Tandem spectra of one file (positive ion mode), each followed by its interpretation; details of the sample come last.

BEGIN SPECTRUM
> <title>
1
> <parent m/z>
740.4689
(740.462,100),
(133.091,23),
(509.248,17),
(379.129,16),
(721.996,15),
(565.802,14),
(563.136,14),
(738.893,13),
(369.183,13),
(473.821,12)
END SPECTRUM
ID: Best ion formula, uncertain: C32H70NO17+. A better scan would help confirm this. Observed at 3.2 min.

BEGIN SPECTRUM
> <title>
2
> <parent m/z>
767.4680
(767.461,100) [C34H71O18+ precursor],
(133.086,46) [C6H13O3+],
(177.117,12),
(89.060,9) [C4H9O2+],
(529.310,6),
(397.243,6) [C18H37O9+],
(175.098,6) [C8H15O4+],
(485.304,6),
(87.048,5),
(353.218,5) [C16H33O8+]
END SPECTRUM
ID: [M+H]+ of C34H70O18; best candidate, uncertain: HO-PEG17-OH, OCCOCCOCCOCCOCCOCCOCCOCCOCCOCCOCCOCCOCCOCCOCCOCCOCCO. A better scan would help confirm this. Confidence 0.70. Observed at 3.2 min.
Candidates for C34H70O18 [M+H]+, with the chance of each: 70% HO-PEG17-OH, OCCOCCOCCOCCOCCOCCOCCOCCOCCOCCOCCOCCOCCOCCOCCOCCOCCO; 30% none of these

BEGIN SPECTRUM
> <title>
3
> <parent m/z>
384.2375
(89.060,100) [C4H9O2+],
(133.087,84) [C6H13O3+],
(177.113,79) [C8H17O4+],
(134.090,20),
(155.098,19),
(221.138,17) [C10H21O5+],
(254.140,13),
(265.178,10),
(219.124,9) [C10H19O5+],
(283.180,8)
END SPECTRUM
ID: Best ion formula, uncertain: C18H35NNaO6+. Another ion of the same compound would help confirm this. Confidence 0.64. Observed at 3.2 min.

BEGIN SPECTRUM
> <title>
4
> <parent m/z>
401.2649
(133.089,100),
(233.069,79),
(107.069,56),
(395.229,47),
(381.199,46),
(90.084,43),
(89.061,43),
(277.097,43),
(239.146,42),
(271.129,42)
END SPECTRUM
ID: Low-mass fragments fit 107.069 C4H11O3+, 89.061 C4H9O2+. Observed at 3.2 min.

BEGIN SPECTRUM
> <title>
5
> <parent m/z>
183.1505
(156.138,100) [C9H18NO+ (loss of HCN)],
(183.151,56) [C10H19N2O+ precursor],
(157.141,17),
(160.974,10),
(159.968,10),
(142.954,8),
(100.075,8) [C5H10NO+ (loss of C5H9N)],
(131.977,8),
(106.964,8),
(141.959,7)
END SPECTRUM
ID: C10H19N2O+; most likely C10H18N2O as [M+H]+. No structure assigned. Confidence 0.88. Observed at 3.3 min.

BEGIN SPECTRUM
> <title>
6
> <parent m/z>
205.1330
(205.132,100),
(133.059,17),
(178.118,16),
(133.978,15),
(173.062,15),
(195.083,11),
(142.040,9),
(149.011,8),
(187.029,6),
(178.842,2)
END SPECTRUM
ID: Best ion formula, uncertain: C10H18N2NaO+. A better scan would help confirm this. Observed at 3.3 min.

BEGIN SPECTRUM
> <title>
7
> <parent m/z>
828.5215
(828.514,100) [C36H78NO19+ precursor],
(133.086,16) [C6H13O3+],
(811.495,8) [C36H75O19+ (loss of NH3)],
(177.114,8) [C8H17O4+],
(89.061,4) [C4H9O2+],
(219.121,4) [C10H19O5+],
(825.971,4),
(812.496,3),
(134.088,2),
(87.049,2)
END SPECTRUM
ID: Best ion formula, uncertain: C36H78NO19+. Confidence 0.56. Observed at 3.3 min.
Candidates for C36H74O19 [M+NH4]+, with the chance of each: 42% OCCOCCOCCOCCOCCOCCOCCOCCOCCOCCOCCOCCOCCOCCOCCOCCOCCOCCO; 58% none of these

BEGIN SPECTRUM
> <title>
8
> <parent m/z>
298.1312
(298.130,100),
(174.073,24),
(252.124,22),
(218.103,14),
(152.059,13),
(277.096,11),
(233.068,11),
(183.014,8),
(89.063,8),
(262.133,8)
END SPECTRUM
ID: Best ion formula, uncertain: C14H20NO6+. A better scan would help confirm this. Observed at 3.3 min.

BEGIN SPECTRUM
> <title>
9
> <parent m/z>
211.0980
(149.059,100) [C9H9O2+ (loss of C2H6O2)],
(195.131,25),
(123.047,20),
(105.031,16),
(155.075,13),
(146.999,13),
(152.904,12),
(209.067,7)
END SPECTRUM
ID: [M+H]+ of C11H14O4; best candidate, uncertain: 2-(2-Hydroxyethoxy)ethyl benzoate, O=C(OCCOCCO)c1ccccc1. Likely class: Benzene and substituted derivatives. A better scan would help confirm this. Confidence 0.70. Observed at 3.3 min.
Candidates for C11H14O4 [M+H]+, with the chance of each: 70% 2-(2-Hydroxyethoxy)ethyl benzoate, O=C(OCCOCCO)c1ccccc1; 30% none of these

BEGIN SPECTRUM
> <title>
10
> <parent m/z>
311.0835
(311.081,100) [C12H15N4O4S+ precursor],
(156.076,15) [C6H10N3O2+],
(156.012,8) [C6H6NO2S+],
(108.045,8) [C6H6NO+],
(245.102,6) [C12H13N4O2+ (loss of H2O2S)],
(157.083,3),
(173.057,3) [C6H9N2O4+],
(191.055,3) [C8H7N4O2+],
(113.060,3) [C6H9O2+],
(294.928,2)
END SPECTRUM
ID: [M+H]+ of C12H14N4O4S; best candidate, uncertain: Sulfadimethoxine, COc1cc(NS(=O)(=O)c2ccc(N)cc2)nc(OC)n1. Confidence 0.59. Observed at 3.5 min.
Candidates for C12H14N4O4S [M+H]+, with the chance of each: 59% Sulfadimethoxine, COc1cc(NS(=O)(=O)c2ccc(N)cc2)nc(OC)n1; 16% Sulfadoxine, COc1ncnc(NS(=O)(=O)c2ccc(N)cc2)c1OC; 14% sulphamoprine, COc1cc(OC)nc(NS(=O)(=O)c2ccc(N)cc2)n1; 11% none of these

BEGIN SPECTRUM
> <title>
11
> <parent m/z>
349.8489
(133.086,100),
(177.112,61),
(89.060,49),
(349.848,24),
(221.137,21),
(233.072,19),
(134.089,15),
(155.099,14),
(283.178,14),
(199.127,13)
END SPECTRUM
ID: Low-mass fragments fit 89.060 C4H9O2+. Observed at 3.5 min.

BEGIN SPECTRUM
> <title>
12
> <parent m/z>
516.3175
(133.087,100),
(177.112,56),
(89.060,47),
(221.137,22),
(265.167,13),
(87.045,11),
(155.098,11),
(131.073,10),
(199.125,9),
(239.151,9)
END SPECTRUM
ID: Low-mass fragments fit 89.060 C4H9O2+, 87.045 C4H7O2+. Observed at 3.5 min.

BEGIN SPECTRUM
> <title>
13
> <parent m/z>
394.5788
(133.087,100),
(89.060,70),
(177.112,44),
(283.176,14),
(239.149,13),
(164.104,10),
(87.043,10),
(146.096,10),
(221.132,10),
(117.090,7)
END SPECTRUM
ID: Low-mass fragments fit 89.060 C4H9O2+, 87.043 C4H7O2+. Observed at 3.6 min.

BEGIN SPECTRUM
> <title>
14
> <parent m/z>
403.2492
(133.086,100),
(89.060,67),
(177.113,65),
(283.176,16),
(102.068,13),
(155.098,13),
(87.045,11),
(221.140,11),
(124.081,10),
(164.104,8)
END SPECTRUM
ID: Low-mass fragments fit 89.060 C4H9O2+, 87.045 C4H7O2+. Observed at 3.6 min.

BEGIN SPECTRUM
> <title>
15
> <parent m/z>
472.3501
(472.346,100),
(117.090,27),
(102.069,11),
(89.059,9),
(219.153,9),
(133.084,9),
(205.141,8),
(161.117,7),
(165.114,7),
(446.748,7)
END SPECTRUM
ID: Low-mass fragments fit 89.059 C4H9O2+. Observed at 4.2 min.

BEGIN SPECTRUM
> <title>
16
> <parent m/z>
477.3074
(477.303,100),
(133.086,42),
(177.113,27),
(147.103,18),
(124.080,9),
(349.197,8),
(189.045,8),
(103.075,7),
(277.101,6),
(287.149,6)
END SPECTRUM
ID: No confident match or formula. Observed at 4.2 min.

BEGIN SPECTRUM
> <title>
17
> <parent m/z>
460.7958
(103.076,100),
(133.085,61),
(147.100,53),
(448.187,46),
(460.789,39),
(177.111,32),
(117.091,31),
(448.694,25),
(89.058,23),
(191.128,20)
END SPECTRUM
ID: Low-mass fragments fit 89.058 C4H9O2+. Observed at 4.3 min.

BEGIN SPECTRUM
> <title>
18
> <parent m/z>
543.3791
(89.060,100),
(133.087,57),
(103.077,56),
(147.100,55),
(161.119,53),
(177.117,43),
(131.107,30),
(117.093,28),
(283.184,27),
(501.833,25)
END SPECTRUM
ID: Low-mass fragments fit 117.093 C6H13O2+, 103.077 C5H11O2+, 89.060 C4H9O2+. Observed at 4.3 min.

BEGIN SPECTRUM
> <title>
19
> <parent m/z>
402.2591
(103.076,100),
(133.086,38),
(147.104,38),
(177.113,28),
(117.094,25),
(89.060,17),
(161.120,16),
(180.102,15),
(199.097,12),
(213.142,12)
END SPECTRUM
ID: Low-mass fragments fit 89.060 C4H9O2+. Observed at 4.4 min.

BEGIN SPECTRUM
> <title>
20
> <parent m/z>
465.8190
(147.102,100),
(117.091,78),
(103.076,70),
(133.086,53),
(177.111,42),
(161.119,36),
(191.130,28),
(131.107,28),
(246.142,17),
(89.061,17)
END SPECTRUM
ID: Low-mass fragments fit 89.061 C4H9O2+. Observed at 4.5 min.

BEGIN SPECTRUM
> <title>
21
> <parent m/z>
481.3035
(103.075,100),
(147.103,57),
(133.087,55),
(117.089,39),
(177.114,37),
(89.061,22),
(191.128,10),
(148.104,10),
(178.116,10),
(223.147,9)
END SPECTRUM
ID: Low-mass fragments fit 89.061 C4H9O2+. Observed at 4.5 min.

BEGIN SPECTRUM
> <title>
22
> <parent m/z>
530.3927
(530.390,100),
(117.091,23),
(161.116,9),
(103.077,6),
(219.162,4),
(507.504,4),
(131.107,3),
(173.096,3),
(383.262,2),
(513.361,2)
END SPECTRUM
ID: Unknown. Observed at 4.6 min.

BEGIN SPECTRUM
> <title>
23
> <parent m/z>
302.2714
(266.247,100) [C17H32NO+ (loss of 2 H2O)],
(302.270,19) [C17H36NO3+ precursor],
(284.259,19) [C17H34NO2+ (loss of H2O)],
(236.239,14) [C16H30N+ (loss of CH6O3)],
(267.253,11),
(183.175,11) [C12H23O+],
(200.201,9) [C12H26NO+],
(246.220,5),
(264.228,5),
(267.225,4)
END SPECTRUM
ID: Tentatively the lipid SPB 17:1;O3 (C17H35NO3, [M+H]+). Confidence 0.64. Observed at 4.6 min.

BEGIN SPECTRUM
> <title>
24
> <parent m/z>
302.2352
(302.233,100) [C16H32NO4+ precursor],
(256.228,22) [C15H30NO2+ (loss of CH2O2)],
(240.232,18) [C15H30NO+ (loss of CH2O3)],
(102.056,8) [C4H8NO2+],
(257.232,4),
(241.236,3),
(88.039,2) [C3H6NO2+]
END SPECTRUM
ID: C16H32NO4+; most likely C16H31NO4 as [M+H]+. No structure assigned. Likely class: Carboxylic acids and derivatives. Confidence 0.82. Observed at 4.7 min.
Candidates for C16H31NO4 [M+H]+, with the chance of each: 15% 2-[carboxymethyl(dodecyl)amino]acetic acid, CCCCCCCCCCCCN(CC(=O)O)CC(=O)O; 5% 2-(undecylamino)pentanedioic acid, CCCCCCCCCCCNC(CCC(=O)O)C(=O)O; 80% none of these

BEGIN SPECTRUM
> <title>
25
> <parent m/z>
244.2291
(244.228,100) [C14H30NO2+ precursor],
(198.223,15) [C13H28N+ (loss of CH2O2)],
(199.226,2),
(185.134,2),
(207.096,2)
END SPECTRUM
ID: C14H30NO2+; most likely C14H29NO2 as [M+H]+. No structure assigned. Confidence 0.71. Observed at 4.7 min.
Candidates for C14H29NO2 [M+H]+, with the chance of each: 13% 3-methyl-2-(7-methyloctylamino)butanoic acid, CC(C)CCCCCCNC(C(=O)O)C(C)C; 7% 3-methyl-2-(nonylamino)butanoic acid, CCCCCCCCCNC(C(=O)O)C(C)C; 3% 2-(undecylamino)propanoic acid, CCCCCCCCCCCNC(C)C(=O)O; 77% none of these

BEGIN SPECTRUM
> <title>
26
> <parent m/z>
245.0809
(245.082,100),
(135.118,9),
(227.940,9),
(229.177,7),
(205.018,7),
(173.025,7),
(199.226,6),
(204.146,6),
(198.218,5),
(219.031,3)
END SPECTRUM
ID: Best ion formula, uncertain: C12H14NaO4+. Another ion of the same compound would help confirm this. Observed at 4.8 min.

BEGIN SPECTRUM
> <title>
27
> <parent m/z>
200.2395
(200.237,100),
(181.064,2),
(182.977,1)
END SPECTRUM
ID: Best ion formula, uncertain: C13H30N+. A better scan would help confirm this. Observed at 4.8 min.

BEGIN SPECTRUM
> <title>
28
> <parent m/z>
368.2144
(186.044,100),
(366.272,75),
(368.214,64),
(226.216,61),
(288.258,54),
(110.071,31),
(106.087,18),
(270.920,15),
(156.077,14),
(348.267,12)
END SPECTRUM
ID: Neutral losses: SO3 to 288.258. Low-mass fragments fit 106.087 C4H12NO2+. Observed at 5.0 min.

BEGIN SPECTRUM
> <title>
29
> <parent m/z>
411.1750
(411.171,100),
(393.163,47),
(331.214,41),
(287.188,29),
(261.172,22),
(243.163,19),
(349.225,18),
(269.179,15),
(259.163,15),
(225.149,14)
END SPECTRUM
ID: Neutral losses: H2O to 393.163. Observed at 6.0 min.

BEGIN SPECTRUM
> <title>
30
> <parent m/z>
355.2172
(107.070,100) [C4H11O3+],
(187.027,25) [C4H11O6S+],
(275.257,23) [C16H35O3+ (loss of SO3)],
(108.075,9),
(85.105,6),
(276.264,5)
END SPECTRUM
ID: Likely 2-(2-dodecoxyethoxy)ethyl hydrogen sulfate, CCCCCCCCCCCCOCCOCCOS(=O)(=O)O or a close isomer (C16H34O6S, [M+H]+). Confidence 0.74. Observed at 6.0 min.
Candidates for C16H34O6S [M+H]+, with the chance of each: 74% 2-(2-dodecoxyethoxy)ethyl hydrogen sulfate, CCCCCCCCCCCCOCCOCCOS(=O)(=O)O; 26% none of these

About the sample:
Organism: Homo sapiens
MS platform: maXis
Study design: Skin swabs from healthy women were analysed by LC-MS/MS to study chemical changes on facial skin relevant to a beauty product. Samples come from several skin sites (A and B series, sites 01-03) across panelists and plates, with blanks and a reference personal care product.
Material: facial skin swab
Method: C18 reverse phase, ESI positive, maXis
Clinical group: healthy
Extract: ethanol-water 1:1
Dataset: Shiseido skin samples
Repository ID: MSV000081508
